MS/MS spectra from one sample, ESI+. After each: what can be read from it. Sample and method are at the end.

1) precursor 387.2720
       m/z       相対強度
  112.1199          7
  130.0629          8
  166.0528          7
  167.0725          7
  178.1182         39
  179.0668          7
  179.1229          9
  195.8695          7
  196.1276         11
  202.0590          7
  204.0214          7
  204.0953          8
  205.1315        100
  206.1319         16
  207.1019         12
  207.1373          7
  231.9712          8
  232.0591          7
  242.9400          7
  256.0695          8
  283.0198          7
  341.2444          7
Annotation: Best ion formula, uncertain: C20H36N4NaO2+. This scan alone may not settle the call. It comes off at 3.7 min.

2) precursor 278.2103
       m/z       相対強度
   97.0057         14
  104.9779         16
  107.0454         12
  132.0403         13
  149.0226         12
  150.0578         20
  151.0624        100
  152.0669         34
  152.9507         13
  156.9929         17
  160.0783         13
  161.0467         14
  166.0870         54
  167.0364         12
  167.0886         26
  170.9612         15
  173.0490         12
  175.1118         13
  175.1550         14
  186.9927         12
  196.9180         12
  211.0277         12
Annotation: [M+H]+ of C17H27NO2; a weak lead is 2-Ethylhexyl 4-(dimethylamino)benzoate, CCCCC(CC)COC(=O)c1ccc(N(C)C)cc1 or something close to it. Much of the strong signal is not assigned to this ion. It comes off at 3.8 min.

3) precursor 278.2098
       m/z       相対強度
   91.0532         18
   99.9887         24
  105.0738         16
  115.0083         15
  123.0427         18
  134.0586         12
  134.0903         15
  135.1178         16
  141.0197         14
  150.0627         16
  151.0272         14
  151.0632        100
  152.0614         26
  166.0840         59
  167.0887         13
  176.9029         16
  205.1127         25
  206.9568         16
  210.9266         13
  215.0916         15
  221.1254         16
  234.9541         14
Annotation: Tentatively 2-Ethylhexyl 4-(dimethylamino)benzoate, CCCCC(CC)COC(=O)c1ccc(N(C)C)cc1 (C17H27NO2, [M+H]+). Much of the strong signal is not assigned to this ion. It comes off at 4.9 min.

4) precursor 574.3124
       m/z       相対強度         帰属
  117.9594          8
  123.0868          8
  129.1022          9
  133.0989          7
  184.0736        100
  185.0719         36
  186.0766          7
  207.0970         10
  222.9372          9
  231.0565          9
  258.1082          8 C8H21NO6P+
  298.1315          7
  299.0806          9 C17H16O3P+
  307.1535          8 C17H23O5+
  317.1743          8
  347.1812          7
  365.1096          8
  373.2350          8
  385.1005          8
  411.1017          9
  441.2652          9
  448.2210         11
Annotation: Best ion formula, uncertain: C28H49NO9P+. It comes off at 5.2 min.
Candidates for C28H50NO10P [M+H-H2O]+, with the chance of each: 2-(prostaglandin E2)-glycero-3-phosphocholine, CCCCCC(O)C=CC1C(O)CC(=O)C1CC=CCCCC(=O)OC(CO)COP(=O)([O-])OCC[N+](C)(C)C, p=10%; 2-(prostaglandin H2)-glycero-3-phosphocholine, CCCCCC(O)C=CC1C2CC(OO2)C1CC=CCCCC(=O)OC(CO)COP(=O)([O-])OCC[N+](C)(C)C, p=8%; other, p=82%

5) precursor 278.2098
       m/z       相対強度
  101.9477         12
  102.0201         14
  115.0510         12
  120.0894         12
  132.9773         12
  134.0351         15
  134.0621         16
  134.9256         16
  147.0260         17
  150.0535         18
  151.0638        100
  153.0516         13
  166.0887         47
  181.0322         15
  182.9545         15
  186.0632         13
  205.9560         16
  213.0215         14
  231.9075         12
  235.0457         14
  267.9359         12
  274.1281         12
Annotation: [M+H]+ of C17H27NO2; a weak lead is 2-Ethylhexyl 4-(dimethylamino)benzoate, CCCCC(CC)COC(=O)c1ccc(N(C)C)cc1 or something close to it. Much of the strong signal is not assigned to this ion. It comes off at 5.6 min.

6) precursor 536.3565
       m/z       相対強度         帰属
  104.1077         83 C5H14NO+
  106.0696          8
  106.1105          7
  123.0890          7
  132.0999         21
  133.1058          7
  147.1224          8
  149.0939         10
  152.9998          8
  217.1072          7 C10H17O5+
  324.2308          7
  336.9527          7
  376.3326          8
  390.0842          7
  392.9154          7
  396.3470          7 C24H46NO3+
  411.1461          8
  420.2185          7
  431.1113          7
  450.9497          7
  510.2699          8
  536.3580        100 precursor
Annotation: [M+H]+ of C30H49NO7; a weak lead is LDGCC 20:5, CCC=CCC=CCC=CCC=CCC=CCCCC(=O)OCC(O)COC(OCC[N+](C)(C)C)C(=O)[O-] or something close to it. This scan alone may not settle the call. It comes off at 5.9 min.
Candidates for C30H49NO7 [M+H]+, with the chance of each: LDGCC 20:5, CCC=CCC=CCC=CCC=CCC=CCCCC(=O)OCC(O)COC(OCC[N+](C)(C)C)C(=O)[O-], p=10%; other, p=90%

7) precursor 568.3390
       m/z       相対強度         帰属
  104.1072         19 C5H14NO+
  105.1095          7
  125.0065          4
  132.1051          7
  133.1044         10
  135.0807          4  C9H11O+
  163.0251          4
  184.0733        100 C5H15NO4P+
  184.1109          5
  185.0749          6
  186.0808          5
  223.0590          4
  237.1542          4
  255.1019          4
  258.1067          4
  361.2599          4
  507.2369          6
  509.2722          4
  550.3241          6 C30H49NO6P+ (H2O lost)
  565.3798         22
  566.3800          5
  568.3408          8 precursor
Annotation: Tentatively the lipid LPC 22:6 (C30H50NO7P, [M+H]+). It comes off at 6.1 min.

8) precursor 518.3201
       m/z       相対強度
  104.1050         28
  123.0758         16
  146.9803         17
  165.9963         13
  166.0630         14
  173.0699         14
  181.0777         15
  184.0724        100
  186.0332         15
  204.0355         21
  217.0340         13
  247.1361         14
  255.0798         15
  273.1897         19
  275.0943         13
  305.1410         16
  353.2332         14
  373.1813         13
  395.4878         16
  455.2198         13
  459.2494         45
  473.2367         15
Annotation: Ion formula C24H50NNaO7P+; adduct and structure open. This scan alone may not settle the call. It comes off at 6.3 min.

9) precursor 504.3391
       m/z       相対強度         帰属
  104.1069         27 C5H14NO+
  105.1087          4
  146.9803          6 C2H5NaO4P+
  198.9702          3
  250.0446          2
  321.2703          2
  401.2442          4
  445.2673        100 C21H43NaO6P+ (C3H9N lost)
  445.4161          2
  446.2735         24
  447.2716          5
  464.3553          2
  504.3354          6
Annotation: Tentatively the lipid LPC O-16:0 (C24H52NO6P, [M+Na]+). It comes off at 6.3 min.

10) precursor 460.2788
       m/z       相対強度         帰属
  120.9636         11
  123.0801          6  C8H11O+
  145.1065          6
  146.0004          9 C4H5NO3P+
  154.9482          6
  170.0513          6
  176.9910         97 C3H7NaO5P+
  192.9612          6
  195.0010         21
  261.1540          6
  337.2702         15 C19H38NaO3+
  338.2763          6
  382.9826          6
  385.2058          6
  399.2270          9 C19H37NaO5P+ (C2H7NO lost)
  400.2252          8 C18H36NNaO5P+ (C3H8O lost)
  408.3703          6
  417.2369        100 C19H39NaO6P+ (C2H5N lost)
  418.2408         22
  419.2337         10
  437.2110          6
  451.3468          6
Annotation: Tentatively the lipid LPE O-16:1 (C21H44NO6P, [M+Na]+). It comes off at 6.4 min.

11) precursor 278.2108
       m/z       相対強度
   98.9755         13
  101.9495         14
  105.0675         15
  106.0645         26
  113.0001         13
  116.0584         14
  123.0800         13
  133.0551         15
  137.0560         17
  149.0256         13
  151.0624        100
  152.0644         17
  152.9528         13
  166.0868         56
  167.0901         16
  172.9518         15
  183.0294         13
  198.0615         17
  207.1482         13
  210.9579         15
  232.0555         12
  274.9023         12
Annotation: Tentatively 2-Ethylhexyl 4-(dimethylamino)benzoate, CCCCC(CC)COC(=O)c1ccc(N(C)C)cc1 (C17H27NO2, [M+H]+). Much of the strong signal is not assigned to this ion. It comes off at 6.7 min.

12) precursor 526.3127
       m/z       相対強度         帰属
   98.9844         18   H4O4P+
  104.1093         28
  106.0524         19
  155.0139         23
  155.0670         16
  173.0207         30 C3H10O6P+
  177.0483         15
  179.1837         15
  184.0737         45
  186.0765         13
  231.9830         13 C3H7NO9P+
  324.9835         16
  331.2415         13 C18H36O3P+
  341.3021        100 C21H41O3+
  342.3090         30
  354.3044         21
  386.0615         14
  397.2505         13 C22H38O4P+
  472.3794         15
  506.3708         16
  523.7996         14
  524.3597         13
Annotation: Tentatively the lipid LPS 18:0 (C24H48NO9P, [M+H]+). It comes off at 6.9 min.

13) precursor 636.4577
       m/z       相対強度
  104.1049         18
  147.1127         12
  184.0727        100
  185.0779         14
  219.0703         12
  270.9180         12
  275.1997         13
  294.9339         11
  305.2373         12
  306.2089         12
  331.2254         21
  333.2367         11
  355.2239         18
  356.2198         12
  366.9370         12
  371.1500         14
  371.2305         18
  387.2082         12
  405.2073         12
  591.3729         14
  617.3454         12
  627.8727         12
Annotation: Tentatively the lipid PC 25:0 (C33H66NO8P, [M+H]+). It comes off at 7.1 min.

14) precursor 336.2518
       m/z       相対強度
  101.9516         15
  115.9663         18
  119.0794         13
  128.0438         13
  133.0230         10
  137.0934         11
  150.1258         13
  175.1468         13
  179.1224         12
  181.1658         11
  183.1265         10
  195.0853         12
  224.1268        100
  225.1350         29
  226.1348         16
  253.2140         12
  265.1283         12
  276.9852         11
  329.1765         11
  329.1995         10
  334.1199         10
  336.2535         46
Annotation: Best ion formula, uncertain: C20H34NO3+. It comes off at 7.7 min.

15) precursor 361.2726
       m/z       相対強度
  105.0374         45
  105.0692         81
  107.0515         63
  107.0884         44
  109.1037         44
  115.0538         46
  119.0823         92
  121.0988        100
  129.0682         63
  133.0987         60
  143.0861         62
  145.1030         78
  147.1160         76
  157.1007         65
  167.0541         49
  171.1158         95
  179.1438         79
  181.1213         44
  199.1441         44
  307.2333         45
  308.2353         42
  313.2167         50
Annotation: Best ion formula, uncertain: C23H37O3+. Much of the strong signal is not assigned to this ion. It comes off at 8.1 min.

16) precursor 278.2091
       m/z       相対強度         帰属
  118.9708         19
  120.0826         13  C8H10N+
  149.0206         19
  150.0527         12
  151.0613        100
  152.0658         12
  161.9797         15
  166.0847         59 C9H12NO2+
  201.9172         18
  276.1544         14
Annotation: [M+H]+ of C17H27NO2; probably 2-Ethylhexyl 4-(dimethylamino)benzoate, CCCCC(CC)COC(=O)c1ccc(N(C)C)cc1 or a near isomer. It comes off at 8.3 min.
Candidates for C17H27NO2 [M+H]+, with the chance of each: 2-Ethylhexyl 4-(dimethylamino)benzoate, CCCCC(CC)COC(=O)c1ccc(N(C)C)cc1, p=39%; octyl 4-(dimethylamino)benzoate, CCCCCCCCOC(=O)c1ccc(N(C)C)cc1, p=8%; other, p=53%

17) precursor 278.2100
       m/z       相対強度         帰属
   99.9860         24
  122.0821         14
  129.0616         12
  133.1012         11  C10H13+
  150.0529         28
  151.0635        100
  162.0990         18
  166.0840         48
  167.0930         12
  195.1264         12
  236.1667         11 C14H22NO2+ (C3H6 lost)
  236.1973          7
Annotation: [M+H]+ of C17H27NO2; probably 2-Ethylhexyl 4-(dimethylamino)benzoate, CCCCC(CC)COC(=O)c1ccc(N(C)C)cc1 or a near isomer. It comes off at 8.6 min.
Candidates for C17H27NO2 [M+H]+, with the chance of each: 2-Ethylhexyl 4-(dimethylamino)benzoate, CCCCC(CC)COC(=O)c1ccc(N(C)C)cc1, p=38%; octyl 4-(dimethylamino)benzoate, CCCCCCCCOC(=O)c1ccc(N(C)C)cc1, p=8%; other, p=54%

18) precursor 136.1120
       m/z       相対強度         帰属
   91.0550          6 C7H7+ (C2H7N lost)
  103.0498          6
  105.0564          7
  106.0647         33 C7H8N+ (C2H6 lost)
  107.0687          8
  108.0815          7 C7H10N+ (C2H4 lost)
  117.0684          9
  119.0708          7
  120.0808         43 C8H10N+ (CH4 lost)
  121.0878        100
  122.0601          7
  122.0922         19
  123.1045          9
  124.0788         11
  132.0769          8
  134.0984         23
  136.1129         30 precursor
Annotation: Ion formula C9H14N+; adduct and structure open. This scan alone may not settle the call. It comes off at 8.7 min.

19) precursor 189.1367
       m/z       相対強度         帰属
   93.0541          9
  105.0676          9
  106.9075         16
  108.9023          9
  115.0489          7
  119.0752         11
  132.0792          9 C9H10N+ (C3H7N lost)
  133.0346          9
  134.0625         11
  134.0965        100 C9H12N+ (C3H5N lost)
  135.0993         10
  145.0877         10
  148.1100         10
  149.1200         57
  150.1260         13
  151.1299          7
  159.0903         11 C10H11N2+ (C2H6 lost)
  161.1073         11 C10H13N2+ (C2H4 lost)
  172.1130          9 C12H14N+ (NH3 lost)
  173.1039         10
  174.1214         10
  187.1260          7
Annotation: Best ion formula, uncertain: C12H17N2+. It comes off at 8.9 min.
Candidates for C12H16N2 [M+H]+, with the chance of each: Ipidacrine, Nc1c2c(nc3c1CCC3)CCCC2, p=11%; other, p=89%

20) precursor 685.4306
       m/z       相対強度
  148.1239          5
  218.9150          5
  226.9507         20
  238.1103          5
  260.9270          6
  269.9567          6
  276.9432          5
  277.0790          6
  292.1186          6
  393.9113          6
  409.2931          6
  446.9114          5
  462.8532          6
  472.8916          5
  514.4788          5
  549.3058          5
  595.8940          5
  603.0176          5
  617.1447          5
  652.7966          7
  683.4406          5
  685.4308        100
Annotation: Best ion formula, uncertain: C42H63NaO4P+. Another ion of the same compound would help confirm this. It comes off at 11.8 min.

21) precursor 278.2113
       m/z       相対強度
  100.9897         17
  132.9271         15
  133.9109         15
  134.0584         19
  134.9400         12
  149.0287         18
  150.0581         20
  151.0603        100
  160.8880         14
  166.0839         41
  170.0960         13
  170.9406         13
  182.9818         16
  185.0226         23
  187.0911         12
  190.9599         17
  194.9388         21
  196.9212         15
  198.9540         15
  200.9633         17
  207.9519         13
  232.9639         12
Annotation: Best ion formula, uncertain: C17H28NO2+. Much of the strong signal is not assigned to this ion. It comes off at 13.5 min.

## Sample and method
Organism: Acropora yongei
Mass spectrometer: maXis
Method: C18 UPLC, positive ESI, maXis Q-TOF
Extract: 70% methanol
Material: coral tissue extract
Project: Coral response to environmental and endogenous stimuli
Keywords: coral, bleaching, growth, ontogeny
